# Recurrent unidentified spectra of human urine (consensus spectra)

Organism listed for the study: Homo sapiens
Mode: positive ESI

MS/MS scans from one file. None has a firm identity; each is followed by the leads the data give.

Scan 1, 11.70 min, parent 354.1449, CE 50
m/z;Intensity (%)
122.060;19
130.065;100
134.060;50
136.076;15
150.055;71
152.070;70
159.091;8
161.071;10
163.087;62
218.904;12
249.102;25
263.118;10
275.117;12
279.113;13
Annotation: C19H20N3O4+; most likely C19H19N3O4 as [M+H]+. No structure assigned. Estimated probability 0.84.
Peak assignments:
- 122.060 = C7H8NO+
- 130.065 = C9H8N+
- 134.060 = C8H8NO+
- 136.076 = C8H10NO+
- 150.055 = C8H8NO2+
- 152.070 = C8H10NO2+
- 159.091 = C10H11N2+
- 161.071 = C9H9N2O+
- 163.087 = C9H11N2O+
- 249.102 = C16H13N2O+
- 263.118 = C17H15N2O+
- 275.117 = C18H15N2O+
- 279.113 = C17H15N2O2+
Possible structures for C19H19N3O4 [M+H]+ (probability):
- Cc1ncc(CO)c(C2NC(C(=O)O)Cc3c2[nH]c2ccccc32)c1O, p=0.46
- Cc1ncc(CO)c(C=NC(Cc2c[nH]c3ccccc23)C(=O)O)c1O, p=0.09
- O=C(O)C1=CC(=CC=NC(Cc2c[nH]c3ccccc23)C(=O)O)CCN1, p=0.03
- not listed, p=0.42

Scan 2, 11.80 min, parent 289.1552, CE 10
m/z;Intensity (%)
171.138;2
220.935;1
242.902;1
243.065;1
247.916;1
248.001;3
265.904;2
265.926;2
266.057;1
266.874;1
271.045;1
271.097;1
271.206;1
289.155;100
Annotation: Best ion formula, uncertain: C16H21N2O3+. A better scan would help confirm this.

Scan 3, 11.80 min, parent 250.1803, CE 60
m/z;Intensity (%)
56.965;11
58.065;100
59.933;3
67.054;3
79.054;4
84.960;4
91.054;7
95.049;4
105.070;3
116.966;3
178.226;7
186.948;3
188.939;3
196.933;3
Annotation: [M+H]+ of C15H23NO2; best candidate, uncertain: N,O-Desmethyltramadol, CN(C)CC1CCCCC1(O)c1cccc(O)c1. A better scan would help confirm this. Estimated probability 0.52.
Peak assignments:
- 58.065 = C3H8N+
- 79.054 = C6H7+
- 91.054 = C7H7+
- 95.049 = C6H7O+
Possible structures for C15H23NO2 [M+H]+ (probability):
- N,O-Desmethyltramadol, CN(C)CC1CCCCC1(O)c1cccc(O)c1, p=0.52
- not listed, p=0.48

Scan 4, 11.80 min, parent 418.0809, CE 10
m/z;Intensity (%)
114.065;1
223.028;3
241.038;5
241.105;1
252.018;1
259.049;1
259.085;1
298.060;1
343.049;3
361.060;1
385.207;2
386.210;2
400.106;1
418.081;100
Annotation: Losses from the precursor: C2H5NO2 to 343.049. Ranked ion formulas (unconfirmed): C16H20NO10S+ (67% of fragment height). If C16H20NO10S+: peaks explained: 361.060 C14H17O9S+, 343.049 C14H15O8S+, 298.060 C9H16NO8S+, 259.049 C7H15O8S+, 252.018 C7H10NO7S+, 241.038 C7H13O7S+, 223.028 C7H11O6S+.

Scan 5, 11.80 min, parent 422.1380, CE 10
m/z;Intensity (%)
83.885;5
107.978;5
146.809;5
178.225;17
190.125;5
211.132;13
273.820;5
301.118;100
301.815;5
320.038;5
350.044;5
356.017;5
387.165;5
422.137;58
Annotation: C19H24N3O6S+; most likely C19H23N3O6S as [M+H]+. No structure assigned. A better scan would help confirm this. Estimated probability 0.78.
Peak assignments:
- 211.132 = C12H19O3+
- 301.118 = C16H17N2O4+
- 350.044 = C14H12N3O6S+
- 422.137 = C19H24N3O6S+ (precursor)

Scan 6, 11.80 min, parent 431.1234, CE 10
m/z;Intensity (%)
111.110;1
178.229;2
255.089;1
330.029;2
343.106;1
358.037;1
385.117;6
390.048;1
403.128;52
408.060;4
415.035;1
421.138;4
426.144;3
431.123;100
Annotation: Reads as metal adduct ion. A better scan would help confirm this. Estimated probability 0.80.

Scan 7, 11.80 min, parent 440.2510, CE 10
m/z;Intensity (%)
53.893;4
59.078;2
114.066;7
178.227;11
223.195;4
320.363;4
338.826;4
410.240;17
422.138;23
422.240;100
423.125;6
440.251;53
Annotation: Losses from the precursor: H2O to 422.240, CH2O to 410.240. By mass alone: 114.066 C4H8N3O+. Ranked ion formulas (unconfirmed): C20H34N5O6+ (46% of fragment height).

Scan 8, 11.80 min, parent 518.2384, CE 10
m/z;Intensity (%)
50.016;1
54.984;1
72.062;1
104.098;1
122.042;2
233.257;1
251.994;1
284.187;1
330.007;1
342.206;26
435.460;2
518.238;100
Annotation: C27H36NO9+; most likely C27H35NO9 as [M+H]+. No structure assigned. Class: Organooxygen compounds. A better scan would help confirm this. Estimated probability 0.80.
Peak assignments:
- 342.206 = C21H28NO3+
- 518.238 = C27H36NO9+ (precursor)

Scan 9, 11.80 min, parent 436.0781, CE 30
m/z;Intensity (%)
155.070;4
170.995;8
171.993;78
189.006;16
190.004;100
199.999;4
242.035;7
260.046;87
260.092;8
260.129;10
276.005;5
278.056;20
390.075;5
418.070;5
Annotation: Losses from the precursor: C6H8O6 to 260.046.

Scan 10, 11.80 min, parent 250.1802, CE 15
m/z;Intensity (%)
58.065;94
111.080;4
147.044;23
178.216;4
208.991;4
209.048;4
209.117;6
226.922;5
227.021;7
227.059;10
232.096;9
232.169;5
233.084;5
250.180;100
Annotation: [M+H]+ of C15H23NO2; best candidate, uncertain: N,O-Desmethyltramadol, CN(C)CC1CCCCC1(O)c1cccc(O)c1. Estimated probability 0.56.
Peak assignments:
- 58.065 = C3H8N+
- 111.080 = C7H11O+
- 250.180 = C15H24NO2+ (precursor)
Possible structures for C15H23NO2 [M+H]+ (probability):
- N,O-Desmethyltramadol, CN(C)CC1CCCCC1(O)c1cccc(O)c1, p=0.56
- not listed, p=0.44

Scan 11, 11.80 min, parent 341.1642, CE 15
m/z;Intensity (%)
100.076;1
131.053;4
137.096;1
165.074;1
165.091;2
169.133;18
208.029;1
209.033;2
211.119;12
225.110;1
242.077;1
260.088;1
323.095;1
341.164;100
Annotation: By mass alone: 169.133 C9H17N2O+, 165.091 C10H13O2+. Ranked ion formulas (unconfirmed): C15H25N4O3S+ (62% of fragment height).

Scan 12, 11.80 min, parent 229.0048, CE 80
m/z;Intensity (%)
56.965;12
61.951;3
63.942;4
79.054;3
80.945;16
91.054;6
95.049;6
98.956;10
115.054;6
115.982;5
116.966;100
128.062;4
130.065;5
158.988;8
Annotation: Not annotated.

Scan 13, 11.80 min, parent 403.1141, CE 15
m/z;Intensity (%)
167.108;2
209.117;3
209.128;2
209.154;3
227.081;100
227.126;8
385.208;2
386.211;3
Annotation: C19H19N2O8+; most likely C19H18N2O8 as [M+H]+. No structure assigned. A better scan would help confirm this. Estimated probability 0.79.
Peak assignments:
- 227.081 = C13H11N2O2+
Possible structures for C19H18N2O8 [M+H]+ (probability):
- Cc1nc(C(=O)OC2OC(C(=O)O)C(O)C(O)C2O)cc2c1[nH]c1ccccc12 (in silico), p=0.12
- not listed, p=0.88

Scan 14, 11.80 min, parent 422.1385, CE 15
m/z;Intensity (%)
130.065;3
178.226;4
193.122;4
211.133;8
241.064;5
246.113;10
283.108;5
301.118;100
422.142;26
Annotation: C19H24N3O6S+; most likely C19H23N3O6S as [M+H]+. No structure assigned. A better scan would help confirm this. Estimated probability 0.78.
Peak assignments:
- 211.133 = C12H19O3+
- 241.064 = C10H13N2O3S+
- 246.113 = C14H16NO3+
- 283.108 = C16H15N2O3+
- 301.118 = C16H17N2O4+
- 422.142 = C19H24N3O6S+ (precursor)

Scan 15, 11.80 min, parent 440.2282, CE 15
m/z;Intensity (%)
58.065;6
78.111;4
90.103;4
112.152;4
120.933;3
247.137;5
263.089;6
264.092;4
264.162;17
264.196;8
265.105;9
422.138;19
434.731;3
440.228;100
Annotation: The ion is C22H34NO8+. A better scan would help confirm this.

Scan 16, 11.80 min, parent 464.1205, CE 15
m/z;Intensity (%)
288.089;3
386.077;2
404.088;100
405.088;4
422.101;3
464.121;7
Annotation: No annotation.

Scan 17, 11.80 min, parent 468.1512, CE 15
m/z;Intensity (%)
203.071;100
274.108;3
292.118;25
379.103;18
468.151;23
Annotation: Best ion formula, uncertain: C21H26NO11+. Estimated probability 0.59.
Peak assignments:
- 203.071 = C12H11O3+
- 292.118 = C15H18NO5+
- 379.103 = C18H19O9+
- 468.151 = C21H26NO11+ (precursor)

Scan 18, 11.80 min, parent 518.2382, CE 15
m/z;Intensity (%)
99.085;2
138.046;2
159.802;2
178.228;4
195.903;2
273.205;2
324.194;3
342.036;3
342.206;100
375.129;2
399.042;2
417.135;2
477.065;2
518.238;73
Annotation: C27H36NO9+; most likely C27H35NO9 as [M+H]+. No structure assigned. Class: Organooxygen compounds. A better scan would help confirm this. Estimated probability 0.80.
Peak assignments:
- 342.206 = C21H28NO3+
- 518.238 = C27H36NO9+ (precursor)

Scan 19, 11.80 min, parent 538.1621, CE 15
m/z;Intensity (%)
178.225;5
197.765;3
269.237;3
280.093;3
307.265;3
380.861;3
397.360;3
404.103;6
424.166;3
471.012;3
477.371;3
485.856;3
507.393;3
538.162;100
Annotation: Best ion formula, uncertain: C22H28N5O9S+. A better scan would help confirm this.

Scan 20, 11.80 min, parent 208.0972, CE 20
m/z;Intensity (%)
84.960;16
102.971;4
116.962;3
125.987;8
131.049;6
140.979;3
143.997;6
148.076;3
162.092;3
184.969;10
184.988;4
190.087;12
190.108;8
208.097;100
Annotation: Best ion formula, uncertain: C11H14NO3+.

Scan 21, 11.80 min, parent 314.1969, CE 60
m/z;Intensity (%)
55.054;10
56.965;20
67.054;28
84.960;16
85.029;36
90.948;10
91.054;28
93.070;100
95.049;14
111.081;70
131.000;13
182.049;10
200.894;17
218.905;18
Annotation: Best ion formula, uncertain: C16H28NO5+. Estimated probability 0.85.
Peak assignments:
- 55.054 = C4H7+
- 67.054 = C5H7+
- 85.029 = C4H5O2+
- 91.054 = C7H7+
- 93.070 = C7H9+
- 95.049 = C6H7O+
- 111.081 = C7H11O+

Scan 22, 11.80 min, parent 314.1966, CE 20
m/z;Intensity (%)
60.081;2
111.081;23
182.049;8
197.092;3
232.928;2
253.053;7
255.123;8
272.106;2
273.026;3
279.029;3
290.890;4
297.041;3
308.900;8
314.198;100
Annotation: Best ion formula, uncertain: C16H28NO5+. A better scan would help confirm this.

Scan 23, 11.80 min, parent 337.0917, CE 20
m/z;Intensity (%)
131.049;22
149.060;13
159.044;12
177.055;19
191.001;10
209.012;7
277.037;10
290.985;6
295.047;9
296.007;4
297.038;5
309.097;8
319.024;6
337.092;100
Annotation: Best ion formula, uncertain: C16H17O8+. A better scan would help confirm this. Estimated probability 0.79.
Peak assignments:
- 131.049 = C9H7O+
- 149.060 = C9H9O2+
- 159.044 = C10H7O2+
- 177.055 = C10H9O3+
- 309.097 = C15H17O7+
- 337.092 = C16H17O8+ (precursor)

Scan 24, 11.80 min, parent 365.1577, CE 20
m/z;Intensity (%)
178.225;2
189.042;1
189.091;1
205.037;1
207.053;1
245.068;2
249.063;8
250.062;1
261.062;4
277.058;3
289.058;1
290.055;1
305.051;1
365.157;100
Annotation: The ion is C14H30KO8+. Another ion of the same compound would help confirm this.

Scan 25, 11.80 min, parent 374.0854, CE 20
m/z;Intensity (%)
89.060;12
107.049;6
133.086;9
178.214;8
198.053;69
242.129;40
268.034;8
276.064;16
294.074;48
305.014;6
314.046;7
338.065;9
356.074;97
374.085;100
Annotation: C16H17NNaO8+; most likely C16H17NO8 as [M+Na]+. No structure assigned. Another ion of the same compound would help confirm this. Estimated probability 0.79.
Peak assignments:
- 89.060 = C4H9O2+
- 107.049 = C7H7O+
- 133.086 = C6H13O3+
- 198.053 = C10H9NNaO2+
- 294.074 = C15H13NNaO4+
- 356.074 = C16H15NNaO7+
- 374.085 = C16H17NNaO8+ (precursor)

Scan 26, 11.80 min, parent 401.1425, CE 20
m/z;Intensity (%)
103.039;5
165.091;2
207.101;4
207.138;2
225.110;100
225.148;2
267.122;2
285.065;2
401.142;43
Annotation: Best ion formula, uncertain: C16H26NaO10+. A better scan would help confirm this. Estimated probability 0.89.
Peak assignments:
- 103.039 = C4H7O3+
- 225.110 = C10H18NaO4+
- 401.142 = C16H26NaO10+ (precursor)

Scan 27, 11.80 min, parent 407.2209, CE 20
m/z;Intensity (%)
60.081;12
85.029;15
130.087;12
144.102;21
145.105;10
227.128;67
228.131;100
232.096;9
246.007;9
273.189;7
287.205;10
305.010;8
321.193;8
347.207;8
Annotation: C18H35N2O6S+; most likely C18H34N2O6S as [M+H]+. No structure assigned. A better scan would help confirm this. Estimated probability 0.85.
Peak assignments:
- 60.081 = C3H10N+
- 85.029 = C4H5O2+
- 130.087 = C6H12NO2+
- 144.102 = C7H14NO2+
- 227.128 = C12H19O4+
- 273.189 = C15H29O2S+
- 287.205 = C16H31O2S+
Possible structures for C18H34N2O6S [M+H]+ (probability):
- CCCCCC(CC(=O)OC(CC(=O)[O-])C[N+](C)(C)C)SCC(N)C(=O)O (in silico), p=0.15
- not listed, p=0.85

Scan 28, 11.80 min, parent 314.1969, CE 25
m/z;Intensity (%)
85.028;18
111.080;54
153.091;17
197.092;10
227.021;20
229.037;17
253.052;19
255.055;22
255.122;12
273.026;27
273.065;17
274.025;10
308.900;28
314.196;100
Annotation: C16H28NO5+; most likely C16H27NO5 as [M+H]+. No structure assigned.

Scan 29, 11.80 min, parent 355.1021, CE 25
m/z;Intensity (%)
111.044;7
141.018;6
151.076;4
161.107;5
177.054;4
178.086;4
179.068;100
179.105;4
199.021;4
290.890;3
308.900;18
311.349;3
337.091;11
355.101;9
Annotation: Best ion formula, uncertain: C16H19O9+. A better scan would help confirm this.
